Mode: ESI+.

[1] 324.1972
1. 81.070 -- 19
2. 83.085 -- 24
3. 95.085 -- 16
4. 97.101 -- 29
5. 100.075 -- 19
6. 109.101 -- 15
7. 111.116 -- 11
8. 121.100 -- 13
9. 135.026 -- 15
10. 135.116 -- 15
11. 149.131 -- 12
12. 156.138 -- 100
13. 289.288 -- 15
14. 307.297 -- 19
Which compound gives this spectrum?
Candidate ion formulas, none certain: C18H30NO2S+, score 0.66. If right, neutral C18H29NO2S, [M+H]+. If C18H30NO2S+: fragments: 156.138 C9H18NO+, 149.131 C11H17+, 135.116 C10H15+, 135.026 C8H7S+, 121.100 C9H13+, 111.116 C8H15+, 109.101 C8H13+, 100.075 C5H10NO+, 97.101 C7H13+, 95.085 C7H11+, 83.085 C6H11+, 81.070 C6H9+. Elutes at 11.0 min.

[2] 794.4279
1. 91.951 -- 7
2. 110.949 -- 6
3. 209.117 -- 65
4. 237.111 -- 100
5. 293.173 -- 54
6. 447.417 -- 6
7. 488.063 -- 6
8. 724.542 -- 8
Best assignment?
Best ion formula, uncertain: C41H64NO14+. (p = 0.52). Elutes at 11.0 min.
Annotated peaks: 209.117 = C12H17O3+; 237.111 = C13H17O4+; 293.173 = C17H25O4+; 447.417 = C30H55O2+

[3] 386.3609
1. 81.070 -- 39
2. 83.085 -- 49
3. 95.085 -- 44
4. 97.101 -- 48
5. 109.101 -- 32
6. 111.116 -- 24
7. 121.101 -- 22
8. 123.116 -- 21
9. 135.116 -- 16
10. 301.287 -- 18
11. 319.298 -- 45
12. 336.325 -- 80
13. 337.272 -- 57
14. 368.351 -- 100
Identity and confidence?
C23H48NO3+; most likely C23H47NO3 as [M+H]+. No structure assigned. Likely class: Fatty Acyls. (p = 0.87). Elutes at 11.0 min.
Annotated peaks: 81.070 = C6H9+; 83.085 = C6H11+; 95.085 = C7H11+; 97.101 = C7H13+; 109.101 = C8H13+; 111.116 = C8H15+; 121.101 = C9H13+; 123.116 = C9H15+; 135.116 = C10H15+; 319.298 = C22H39O+ (loss of CH9NO2); 336.325 = C22H42NO+ (loss of CH6O2); 368.351 = C23H46NO2+ (loss of H2O)

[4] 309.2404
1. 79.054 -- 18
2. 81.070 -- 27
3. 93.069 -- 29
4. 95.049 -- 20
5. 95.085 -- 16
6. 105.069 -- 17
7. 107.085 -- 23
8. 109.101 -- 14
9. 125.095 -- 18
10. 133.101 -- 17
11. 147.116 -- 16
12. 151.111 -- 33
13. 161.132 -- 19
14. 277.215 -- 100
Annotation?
Likely the lipid FA 18:3;O methyl ester (C19H32O3, [M+H]+). (p = 0.75). Elutes at 11.0 min.
Annotated peaks: 79.054 = C6H7+; 81.070 = C6H9+; 93.069 = C7H9+; 95.049 = C6H7O+; 95.085 = C7H11+; 105.069 = C8H9+; 107.085 = C8H11+; 109.101 = C8H13+; 125.095 = C8H13O+; 133.101 = C10H13+; 147.116 = C11H15+; 151.111 = C10H15O+; 161.132 = C12H17+; 277.215 = C18H29O2+ (loss of CH4O)

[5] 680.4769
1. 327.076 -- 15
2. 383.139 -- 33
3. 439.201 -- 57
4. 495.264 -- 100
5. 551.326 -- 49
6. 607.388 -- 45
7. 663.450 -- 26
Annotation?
[M+NH4]+ of C42H63O4P, probably Tris(2,4-di-tert-butylphenyl)phosphate, CC(C)(C)c1ccc(OP(=O)(Oc2ccc(C(C)(C)C)cc2C(C)(C)C)Oc2ccc(C(C)(C)C)cc2C(C)(C)C)c(C(C)(C)C)c1. Likely class: Organic phosphoric acids and derivatives. (p = 0.74). Elutes at 11.0 min.
Chance of each structure for C42H63O4P [M+NH4]+: Tris(2,4-di-tert-butylphenyl)phosphate, CC(C)(C)c1ccc(OP(=O)(Oc2ccc(C(C)(C)C)cc2C(C)(C)C)Oc2ccc(C(C)(C)C)cc2C(C)(C)C)c(C(C)(C)C)c1, p=74%; not listed, p=26%
Annotated peaks: 327.076 = C18H16O4P+; 383.139 = C22H24O4P+; 439.201 = C26H32O4P+; 495.264 = C30H40O4P+; 551.326 = C34H48O4P+; 607.388 = C38H56O4P+ (loss of C4H11N); 663.450 = C42H64O4P+ (loss of NH3)

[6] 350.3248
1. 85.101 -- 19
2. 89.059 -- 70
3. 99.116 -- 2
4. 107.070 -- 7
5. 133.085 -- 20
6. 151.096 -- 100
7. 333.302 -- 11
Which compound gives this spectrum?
Tentatively 2-[2-(2-tridecoxyethoxy)ethoxy]ethanol, CCCCCCCCCCCCCOCCOCCOCCO or a related isomer (C19H40O4, [M+NH4]+). Likely class: Organooxygen compounds. (p = 0.58). Elutes at 11.0 min.
Chance of each structure for C19H40O4 [M+NH4]+: 2-[2-(2-tridecoxyethoxy)ethoxy]ethanol, CCCCCCCCCCCCCOCCOCCOCCO, p=58%; not listed, p=42%
Annotated peaks: 85.101 = C6H13+; 107.070 = C4H11O3+; 151.096 = C6H15O4+

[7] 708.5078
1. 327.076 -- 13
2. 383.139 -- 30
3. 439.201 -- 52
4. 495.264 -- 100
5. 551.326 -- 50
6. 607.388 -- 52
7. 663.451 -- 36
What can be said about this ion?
Mass differences fit C2H7N to 663.451. Candidate ion formulas, none certain: C44H71NO4P+, score 0.15. Elutes at 11.0 min.

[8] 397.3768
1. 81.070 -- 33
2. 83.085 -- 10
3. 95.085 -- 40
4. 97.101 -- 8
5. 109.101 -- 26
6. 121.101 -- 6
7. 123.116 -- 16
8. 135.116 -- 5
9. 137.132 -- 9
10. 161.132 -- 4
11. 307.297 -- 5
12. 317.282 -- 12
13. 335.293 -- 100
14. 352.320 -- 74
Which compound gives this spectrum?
Mass differences fit C2H7N to 352.320. By mass alone: 137.132 C10H17+, 135.116 C10H15+, 123.116 C9H15+, 121.101 C9H13+, 109.101 C8H13+, 97.101 C7H13+, 95.085 C7H11+, 83.085 C6H11+, 81.070 C6H9+. Candidate ion formulas, none certain: C24H49N2O2+, score 0.25. Elutes at 11.0 min.

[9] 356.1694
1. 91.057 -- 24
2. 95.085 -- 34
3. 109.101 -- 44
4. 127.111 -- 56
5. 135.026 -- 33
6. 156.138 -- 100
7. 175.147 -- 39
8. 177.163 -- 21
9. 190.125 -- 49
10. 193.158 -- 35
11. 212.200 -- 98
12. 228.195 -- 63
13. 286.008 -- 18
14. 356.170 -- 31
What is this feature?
Candidate ion formulas, none certain: C18H30NO2S2+, score 0.80; C17H26NO7+, score 0.20. If right, neutral C18H29NO2S2, [M+H]+. If C18H30NO2S2+: main product ions: 228.195 C13H26NO2+, 212.200 C13H26NO+, 193.158 C13H21O+, 190.125 C9H20NOS+, 177.163 C13H21+, 175.147 C13H19+, 156.138 C9H18NO+, 135.026 C8H7S+, 127.111 C8H15O+, 109.101 C8H13+, 95.085 C7H11+, 91.057 C4H11S+. Elutes at 11.0 min.

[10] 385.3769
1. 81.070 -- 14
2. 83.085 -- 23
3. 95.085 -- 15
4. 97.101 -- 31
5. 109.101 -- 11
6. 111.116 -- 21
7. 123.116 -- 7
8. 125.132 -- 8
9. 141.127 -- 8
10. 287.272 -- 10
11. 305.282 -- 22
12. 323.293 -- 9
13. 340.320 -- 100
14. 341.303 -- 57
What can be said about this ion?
Best ion formula, uncertain: C23H49N2O2+. The call may need more than this one scan. (p = 0.52). Elutes at 11.0 min.
Annotated peaks: 81.070 = C6H9+; 83.085 = C6H11+; 95.085 = C7H11+; 97.101 = C7H13+; 109.101 = C8H13+; 111.116 = C8H15+; 123.116 = C9H15+; 125.132 = C9H17+; 141.127 = C9H17O+; 340.320 = C21H42NO2+ (loss of C2H7N)

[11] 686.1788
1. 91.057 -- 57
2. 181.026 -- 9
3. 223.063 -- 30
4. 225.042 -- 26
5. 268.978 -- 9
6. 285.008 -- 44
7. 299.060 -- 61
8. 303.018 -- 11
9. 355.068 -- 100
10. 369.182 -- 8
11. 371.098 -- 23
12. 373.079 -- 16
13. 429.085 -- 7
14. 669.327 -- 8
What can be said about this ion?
Reads as siloxane background ion. (p = 0.95). Elutes at 11.0 min.

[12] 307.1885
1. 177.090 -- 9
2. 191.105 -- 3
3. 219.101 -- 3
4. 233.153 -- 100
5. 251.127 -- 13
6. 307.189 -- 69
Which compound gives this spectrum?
Best ion formula, uncertain: C18H27O4+. (p = 0.68). Elutes at 11.1 min.
Chance of each structure for C18H26O4 [M+H]+: methyl 3-(3,5-ditert-butyl-4-hydroxyphenyl)-3-oxopropanoate, COC(=O)CC(=O)c1cc(C(C)(C)C)c(O)c(C(C)(C)C)c1, p=10%; not listed, p=90%
Annotated peaks: 177.090 = C11H13O2+; 233.153 = C15H21O2+ (loss of C3H6O2); 251.127 = C14H19O4+ (loss of C4H8); 307.189 = C18H27O4+ (precursor)

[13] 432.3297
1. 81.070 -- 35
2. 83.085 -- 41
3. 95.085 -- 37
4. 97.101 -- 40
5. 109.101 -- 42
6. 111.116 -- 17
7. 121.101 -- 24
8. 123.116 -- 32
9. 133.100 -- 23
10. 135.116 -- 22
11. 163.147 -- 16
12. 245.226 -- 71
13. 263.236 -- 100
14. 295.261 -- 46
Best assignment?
Composition C23H46NO6+; not identified further. Likely class: Fatty Acyls. (p = 1.00). Elutes at 11.1 min.
Annotated peaks: 81.070 = C6H9+; 83.085 = C6H11+; 95.085 = C7H11+; 97.101 = C7H13+; 109.101 = C8H13+; 111.116 = C8H15+; 121.101 = C9H13+; 123.116 = C9H15+; 133.100 = C10H13+; 135.116 = C10H15+; 163.147 = C12H19+; 295.261 = C19H35O2+

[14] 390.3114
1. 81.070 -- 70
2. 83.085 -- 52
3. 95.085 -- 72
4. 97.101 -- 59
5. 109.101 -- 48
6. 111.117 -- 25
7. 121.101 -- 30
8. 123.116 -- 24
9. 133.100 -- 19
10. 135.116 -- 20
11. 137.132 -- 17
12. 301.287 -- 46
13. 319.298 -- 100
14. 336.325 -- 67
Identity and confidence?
By mass alone: 137.132 C10H17+, 135.116 C10H15+, 133.100 C10H13+, 123.116 C9H15+, 121.101 C9H13+, 111.117 C8H15+, 109.101 C8H13+, 97.101 C7H13+, 95.085 C7H11+, 83.085 C6H11+, 81.070 C6H9+. Elutes at 11.1 min.

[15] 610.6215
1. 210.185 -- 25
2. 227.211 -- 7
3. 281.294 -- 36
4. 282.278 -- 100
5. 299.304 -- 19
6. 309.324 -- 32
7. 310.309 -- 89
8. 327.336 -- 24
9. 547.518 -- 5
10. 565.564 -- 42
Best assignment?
Best ion formula, uncertain: C38H80N3O2+. (p = 0.58). Elutes at 11.1 min.
Chance of each structure for C38H76N2O2 [M+NH4]+: CCCCCCCCCCCCCCCCCC(=O)NCCNC(=O)CCCCCCCCCCCCCCCCC, p=47%; not listed, p=53%
Annotated peaks: 210.185 = C13H24NO+; 227.211 = C13H27N2O+; 281.294 = C18H37N2+; 282.278 = C18H36NO+; 299.304 = C18H39N2O+; 309.324 = C20H41N2+; 310.309 = C20H40NO+; 327.336 = C20H43N2O+; 565.564 = C36H73N2O2+ (loss of C2H7N)

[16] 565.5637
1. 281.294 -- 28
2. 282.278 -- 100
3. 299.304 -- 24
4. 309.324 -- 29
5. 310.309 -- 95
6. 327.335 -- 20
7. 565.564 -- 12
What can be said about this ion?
[M+H]+ of C36H72N2O2; probably N-[2-(hexadecanoylamino)ethyl]octadecanamide, CCCCCCCCCCCCCCCCCC(=O)NCCNC(=O)CCCCCCCCCCCCCCC or a near isomer. Likely class: Fatty Acyls. (p = 0.73). Elutes at 11.1 min.
Chance of each structure for C36H72N2O2 [M+H]+: N-[2-(hexadecanoylamino)ethyl]octadecanamide, CCCCCCCCCCCCCCCCCC(=O)NCCNC(=O)CCCCCCCCCCCCCCC, p=73%; not listed, p=27%
Annotated peaks: 281.294 = C18H37N2+; 282.278 = C18H36NO+; 299.304 = C18H39N2O+; 309.324 = C20H41N2+; 310.309 = C20H40NO+; 327.335 = C20H43N2O+; 565.564 = C36H73N2O2+ (precursor)

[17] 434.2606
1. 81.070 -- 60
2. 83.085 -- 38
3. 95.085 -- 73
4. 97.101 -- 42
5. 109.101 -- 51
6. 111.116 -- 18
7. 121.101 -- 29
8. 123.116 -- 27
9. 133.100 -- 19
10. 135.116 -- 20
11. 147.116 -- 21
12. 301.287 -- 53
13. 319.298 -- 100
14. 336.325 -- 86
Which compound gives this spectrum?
By mass alone: 147.116 C11H15+, 135.116 C10H15+, 133.100 C10H13+, 123.116 C9H15+, 121.101 C9H13+, 111.116 C8H15+, 109.101 C8H13+, 97.101 C7H13+, 95.085 C7H11+, 83.085 C6H11+, 81.070 C6H9+. Elutes at 11.2 min.

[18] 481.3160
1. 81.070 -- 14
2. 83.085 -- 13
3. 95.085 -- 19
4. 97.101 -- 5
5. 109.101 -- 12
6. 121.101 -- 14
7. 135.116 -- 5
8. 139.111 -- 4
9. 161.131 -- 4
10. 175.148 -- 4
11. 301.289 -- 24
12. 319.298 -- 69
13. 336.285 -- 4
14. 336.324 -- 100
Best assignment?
By mass alone: 121.101 C9H13+, 109.101 C8H13+, 97.101 C7H13+, 95.085 C7H11+, 83.085 C6H11+, 81.070 C6H9+. Elutes at 11.2 min.

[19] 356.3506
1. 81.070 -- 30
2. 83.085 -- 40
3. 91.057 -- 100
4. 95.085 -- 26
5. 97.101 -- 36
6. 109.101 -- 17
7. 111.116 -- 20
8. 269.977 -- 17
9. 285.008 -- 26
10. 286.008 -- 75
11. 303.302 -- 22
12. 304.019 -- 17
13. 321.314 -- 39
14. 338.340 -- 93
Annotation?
Composition C22H46NO2+; not identified further. Likely class: Fatty Acyls. (p = 0.99). Elutes at 11.2 min.
Annotated peaks: 81.070 = C6H9+; 83.085 = C6H11+; 95.085 = C7H11+; 97.101 = C7H13+; 109.101 = C8H13+; 111.116 = C8H15+; 321.314 = C22H41O+ (loss of H2O + NH3); 338.340 = C22H44NO+ (loss of H2O)

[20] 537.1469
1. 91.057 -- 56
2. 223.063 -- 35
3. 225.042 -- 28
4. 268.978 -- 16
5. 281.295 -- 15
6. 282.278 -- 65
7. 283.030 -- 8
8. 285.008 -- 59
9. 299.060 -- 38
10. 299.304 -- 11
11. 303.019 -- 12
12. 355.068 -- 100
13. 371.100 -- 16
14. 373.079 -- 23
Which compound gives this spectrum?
Reads as siloxane background ion. (p = 0.95). Elutes at 11.2 min.

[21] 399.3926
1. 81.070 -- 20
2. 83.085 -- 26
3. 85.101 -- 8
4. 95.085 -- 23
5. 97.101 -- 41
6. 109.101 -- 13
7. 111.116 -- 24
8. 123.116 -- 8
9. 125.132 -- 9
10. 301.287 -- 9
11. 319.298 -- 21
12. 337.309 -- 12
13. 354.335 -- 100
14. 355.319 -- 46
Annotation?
Mass differences fit C2H7N to 354.335. By mass alone: 125.132 C9H17+, 123.116 C9H15+, 111.116 C8H15+, 109.101 C8H13+, 97.101 C7H13+, 95.085 C7H11+, 85.101 C6H13+, 83.085 C6H11+, 81.070 C6H9+. Elutes at 11.2 min.

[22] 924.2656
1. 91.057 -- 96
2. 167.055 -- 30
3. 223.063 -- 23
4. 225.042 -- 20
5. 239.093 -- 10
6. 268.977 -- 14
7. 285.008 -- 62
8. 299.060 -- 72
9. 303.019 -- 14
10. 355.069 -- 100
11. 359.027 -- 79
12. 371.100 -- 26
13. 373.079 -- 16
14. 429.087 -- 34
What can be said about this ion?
Reads as siloxane background ion. (p = 0.95). Elutes at 11.2 min.

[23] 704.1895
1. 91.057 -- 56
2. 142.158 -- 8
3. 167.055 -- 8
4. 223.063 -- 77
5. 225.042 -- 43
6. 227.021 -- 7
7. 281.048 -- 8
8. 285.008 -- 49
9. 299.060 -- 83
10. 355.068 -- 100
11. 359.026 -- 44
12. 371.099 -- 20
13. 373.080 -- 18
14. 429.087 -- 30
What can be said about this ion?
Reads as siloxane background ion. (p = 0.95). Elutes at 11.2 min.

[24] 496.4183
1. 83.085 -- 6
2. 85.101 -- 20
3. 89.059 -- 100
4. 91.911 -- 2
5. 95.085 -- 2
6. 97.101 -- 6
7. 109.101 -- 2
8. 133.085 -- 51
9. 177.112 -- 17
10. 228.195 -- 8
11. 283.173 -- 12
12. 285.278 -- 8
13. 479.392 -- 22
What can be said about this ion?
Tentatively 3,6,9,12,15,18-Hexaoxadotriacontan-1-ol, CCCCCCCCCCCCCCOCCOCCOCCOCCOCCOCCO or a related isomer (C26H54O7, [M+NH4]+). Likely class: Organooxygen compounds. (p = 0.56). Elutes at 11.3 min.
Chance of each structure for C26H54O7 [M+NH4]+: 3,6,9,12,15,18-Hexaoxadotriacontan-1-ol, CCCCCCCCCCCCCCOCCOCCOCCOCCOCCOCCO, p=56%; not listed, p=44%
Annotated peaks: 83.085 = C6H11+; 85.101 = C6H13+; 97.101 = C7H13+; 228.195 = C13H26NO2+; 283.173 = C12H27O7+; 479.392 = C26H55O7+ (loss of NH3)

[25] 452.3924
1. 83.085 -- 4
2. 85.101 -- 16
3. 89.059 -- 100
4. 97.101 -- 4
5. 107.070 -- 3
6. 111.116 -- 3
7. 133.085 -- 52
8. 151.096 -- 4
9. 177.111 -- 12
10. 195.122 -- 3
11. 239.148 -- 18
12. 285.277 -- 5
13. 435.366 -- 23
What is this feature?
Tentatively CCCCCCCCCCCCCCOCCOCCOCCOCCOCCO or a related isomer (C24H50O6, [M+NH4]+). Likely class: Organooxygen compounds. (p = 0.55). Elutes at 11.3 min.
Chance of each structure for C24H50O6 [M+NH4]+: CCCCCCCCCCCCCCOCCOCCOCCOCCOCCO, p=55%; not listed, p=45%
Annotated peaks: 85.101 = C6H13+; 239.148 = C10H23O6+; 435.366 = C24H51O6+ (loss of NH3)

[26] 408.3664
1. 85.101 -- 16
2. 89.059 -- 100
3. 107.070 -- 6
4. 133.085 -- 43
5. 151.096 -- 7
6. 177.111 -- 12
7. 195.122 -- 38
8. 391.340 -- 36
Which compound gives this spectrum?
Tentatively 2-[2-[2-(2-tetradecoxyethoxy)ethoxy]ethoxy]ethanol, CCCCCCCCCCCCCCOCCOCCOCCOCCO or a related isomer (C22H46O5, [M+NH4]+). Likely class: Organooxygen compounds. (p = 0.69). Elutes at 11.3 min.
Chance of each structure for C22H46O5 [M+NH4]+: 2-[2-[2-(2-tetradecoxyethoxy)ethoxy]ethoxy]ethanol, CCCCCCCCCCCCCCOCCOCCOCCOCCO, p=69%; not listed, p=31%
Annotated peaks: 85.101 = C6H13+; 107.070 = C4H11O3+; 151.096 = C6H15O4+; 195.122 = C8H19O5+; 391.340 = C22H47O5+ (loss of NH3)

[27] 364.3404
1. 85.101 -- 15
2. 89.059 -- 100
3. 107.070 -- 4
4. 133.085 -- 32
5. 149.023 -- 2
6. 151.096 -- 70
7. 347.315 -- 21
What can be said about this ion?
Tentatively 2-[2-(2-tetradecoxyethoxy)ethoxy]ethanol, CCCCCCCCCCCCCCOCCOCCOCCO or a related isomer (C20H42O4, [M+NH4]+). Likely class: Organooxygen compounds. (p = 0.61). Elutes at 11.4 min.
Chance of each structure for C20H42O4 [M+NH4]+: 2-[2-(2-tetradecoxyethoxy)ethoxy]ethanol, CCCCCCCCCCCCCCOCCOCCOCCO, p=61%; not listed, p=39%
Annotated peaks: 85.101 = C6H13+; 151.096 = C6H15O4+

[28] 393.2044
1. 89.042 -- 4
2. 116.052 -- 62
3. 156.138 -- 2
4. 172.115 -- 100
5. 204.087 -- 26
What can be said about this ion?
C18H37N2OS3+; most likely C18H36N2OS3 as [M+H]+. No structure assigned. (p = 0.76). Elutes at 11.4 min.
Chance of each structure for C18H36N2OS3 [M+H]+: CCCCN(CCCC)C(=O)SSC(=S)N(CCCC)CCCC (in silico), p=10%; CCCCN(CCCC)C(=S)S(=O)C(=S)N(CCCC)CCCC (in silico), p=5%; not listed, p=85%
Annotated peaks: 89.042 = C4H9S+; 116.052 = C5H10NS+; 172.115 = C9H18NS+; 204.087 = C9H18NS2+

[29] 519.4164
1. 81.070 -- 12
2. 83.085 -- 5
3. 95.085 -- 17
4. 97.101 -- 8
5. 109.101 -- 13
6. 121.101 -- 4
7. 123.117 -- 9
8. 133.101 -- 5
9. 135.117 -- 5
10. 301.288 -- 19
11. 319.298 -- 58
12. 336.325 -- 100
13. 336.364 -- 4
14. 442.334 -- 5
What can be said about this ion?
Best ion formula, uncertain: C28H59N2O4S+. (p = 0.55). Elutes at 11.4 min.
Annotated peaks: 81.070 = C6H9+; 83.085 = C6H11+; 95.085 = C7H11+; 97.101 = C7H13+; 109.101 = C8H13+; 121.101 = C9H13+; 123.117 = C9H15+; 133.101 = C10H13+; 135.117 = C10H15+; 336.325 = C22H42NO+; 442.334 = C25H48NO3S+ (loss of C3H11NO)

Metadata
Source given for the study: environmental samples
MS platform: Q Exactive
Study design: Non-targeted LC-MS/MS of dissolved organic matter extracted from Amazon rain-forest soil water. Samples appear to be taken at several sites, replicate plots and depths or times, alongside blanks and QC runs.
Material: soil dissolved organic matter
Setting: Amazon rain-forest soil
Method: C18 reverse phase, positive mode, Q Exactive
Extract: solid phase extraction (PPL), methanol
Dataset: Soil DOM
Accession: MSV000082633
